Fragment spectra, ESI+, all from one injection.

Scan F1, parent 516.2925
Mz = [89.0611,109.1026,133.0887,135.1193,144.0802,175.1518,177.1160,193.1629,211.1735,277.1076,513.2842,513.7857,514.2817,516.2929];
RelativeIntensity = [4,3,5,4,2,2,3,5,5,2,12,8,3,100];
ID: Fragments with one fitting formula: 109.1026 C8H13+, 89.0611 C4H9O2+. Elutes at 3.9 min.

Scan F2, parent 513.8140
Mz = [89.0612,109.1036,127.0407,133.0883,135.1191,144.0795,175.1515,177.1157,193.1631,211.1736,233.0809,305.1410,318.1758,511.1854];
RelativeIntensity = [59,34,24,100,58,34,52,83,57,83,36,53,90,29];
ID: Fragments with one fitting formula: 89.0612 C4H9O2+. Elutes at 3.9 min.

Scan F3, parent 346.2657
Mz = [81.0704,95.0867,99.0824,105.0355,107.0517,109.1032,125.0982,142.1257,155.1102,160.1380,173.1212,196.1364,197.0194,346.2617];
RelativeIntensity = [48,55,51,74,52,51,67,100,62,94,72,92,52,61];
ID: Fragments with one fitting formula: 125.0982 C8H13O+, 109.1032 C8H13+, 99.0824 C6H11O+, 95.0867 C7H11+. Elutes at 4.0 min.

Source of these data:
Sample origin: Homo sapiens
MS platform: impact
Run details: material: feces; extract: methanol-water (1:1); method: C18 reverse phase, positive ESI, Bruker Maxis Impact; clinical group: type 1 diabetes
Data set: SEED Grants - - Fecal
Accession: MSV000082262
